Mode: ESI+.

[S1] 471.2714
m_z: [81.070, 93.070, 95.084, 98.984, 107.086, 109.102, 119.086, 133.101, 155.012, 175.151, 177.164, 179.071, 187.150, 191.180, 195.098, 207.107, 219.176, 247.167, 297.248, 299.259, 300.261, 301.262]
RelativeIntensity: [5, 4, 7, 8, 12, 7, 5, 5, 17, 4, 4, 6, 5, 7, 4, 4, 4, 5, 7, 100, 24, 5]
annotation: ["C6H9+", "C7H9+", null, "H4O4P+", "C8H11+", "C8H13+", "C9H11+", "C10H13+", "C3H8O5P+", null, "C13H21+", "C10H11O3+", null, "C14H23+", null, null, "C15H23O+", null, null, "C18H35O3+", null, null]
Assignment: Probably LPG 15:0, C21H43O9P, as [M+H]+. Observed at 370 s.

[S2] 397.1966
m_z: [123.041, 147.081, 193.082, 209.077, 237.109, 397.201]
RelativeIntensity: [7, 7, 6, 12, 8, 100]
annotation: [null, "C10H11O+", null, null, "C11H18NaO4+", "precursor"]
Assignment: Ion formula probably C22H30NaO5+. This scan alone may not settle the call. Observed at 375 s.

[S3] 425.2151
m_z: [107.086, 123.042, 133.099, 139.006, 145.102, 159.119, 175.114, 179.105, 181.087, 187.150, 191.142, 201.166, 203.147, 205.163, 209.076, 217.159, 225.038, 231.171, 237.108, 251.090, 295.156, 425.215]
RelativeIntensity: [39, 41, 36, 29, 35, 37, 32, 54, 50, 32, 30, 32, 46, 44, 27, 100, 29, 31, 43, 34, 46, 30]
annotation: ["C8H11+", null, null, null, "C11H13+", null, null, "C9H16NaO2+", "C10H13O3+", null, "C11H20NaO+", "C15H21+", null, null, null, "C15H21O+", null, "C14H24NaO+", null, "C11H16NaO5+", "C16H23O5+", "precursor"]
Assignment: Ion formula probably C20H34NaO8+. This spectrum alone may not be enough to confirm it. Observed at 378 s.

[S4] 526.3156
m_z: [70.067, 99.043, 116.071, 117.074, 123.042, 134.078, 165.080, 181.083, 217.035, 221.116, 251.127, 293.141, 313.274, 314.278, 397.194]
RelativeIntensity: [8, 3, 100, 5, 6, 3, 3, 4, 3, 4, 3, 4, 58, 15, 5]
annotation: ["C4H8N+", null, "C5H10NO2+", null, null, null, null, null, null, null, null, null, "C19H37O3+", null, null]
Assignment: A weak lead: LPS 18:0, C24H48NO9P, [M+H]+. Observed at 382 s.

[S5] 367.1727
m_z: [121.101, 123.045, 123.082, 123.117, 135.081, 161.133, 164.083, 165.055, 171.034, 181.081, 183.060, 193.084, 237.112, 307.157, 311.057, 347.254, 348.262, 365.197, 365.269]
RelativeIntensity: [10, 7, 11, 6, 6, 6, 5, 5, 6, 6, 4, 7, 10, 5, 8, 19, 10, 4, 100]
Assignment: Ion formula probably C17H28NaO7+. This spectrum alone may not be enough to confirm it. Some main peaks are unassigned, so the spectrum may be mixed. Observed at 388 s.

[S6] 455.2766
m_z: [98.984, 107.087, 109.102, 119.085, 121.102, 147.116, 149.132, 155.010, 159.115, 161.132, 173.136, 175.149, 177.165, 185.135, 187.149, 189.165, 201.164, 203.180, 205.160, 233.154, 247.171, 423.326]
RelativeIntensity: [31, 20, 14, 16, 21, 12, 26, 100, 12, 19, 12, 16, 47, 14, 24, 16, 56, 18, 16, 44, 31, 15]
annotation: [null, "C8H11+", "C8H13+", "C9H11+", "C9H13+", null, null, null, null, "C12H17+", null, "C13H19+", "C13H21+", null, "C14H19+", "C14H21+", null, "C15H23+", "C14H21O+", "C15H21O2+", "C16H23O2+", null]
Assignment: Ion formula probably C26H40NaO5+. This scan alone may not settle the call. Observed at 388 s.

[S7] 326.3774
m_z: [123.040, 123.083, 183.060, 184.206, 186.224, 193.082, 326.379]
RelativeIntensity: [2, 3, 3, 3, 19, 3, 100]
annotation: [null, null, null, "C12H26N+", "C12H28N+", null, "precursor"]
Assignment: Tentatively Didecyl-dimethylammonium, CCCCCCCCCC[N+](C)(C)CCCCCCCCCC or a related isomer (C22H48N, [M]+). Class: Organonitrogen compounds. Observed at 437 s.
Ranked candidates for C22H48N [M]+: Didecyl-dimethylammonium, CCCCCCCCCC[N+](C)(C)CCCCCCCCCC 62%; decyl-dimethyl-(8-methylnonyl)azanium, CCCCCCCCCC[N+](C)(C)CCCCCCCC(C)C 4%; other 34%

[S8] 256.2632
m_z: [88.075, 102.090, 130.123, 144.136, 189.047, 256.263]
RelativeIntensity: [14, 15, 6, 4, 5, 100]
annotation: ["C4H10NO+", "C5H12NO+", "C7H16NO+", null, null, "precursor"]
Assignment: Likely formula C16H33NO ([M+H]+, ion C16H34NO+). Observed at 455 s.
Ranked candidates for C16H33NO [M+H]+: N-octyloctanamide, CCCCCCCCNC(=O)CCCCCCC 35%; Palmitamide, CCCCCCCCCCCCCCCC(N)=O 11%; N-(6-methylheptyl)octanamide, CCCCCCCC(=O)NCCCCCC(C)C 4%; N-dodecylbutanamide, CCCCCCCCCCCCNC(=O)CCC 3%; other 47%

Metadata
Sample origin: Ceratotherium simum simum
MS platform: maXis
Study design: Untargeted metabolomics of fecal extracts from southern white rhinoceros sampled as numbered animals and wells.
Sample: method: C18 RP-UHPLC, positive mode, Bruker maXis Impact; extract: methanol; material: feces
Data set: SD Zoo - TheWilds - Maxis
Tags: Rhino, fecal
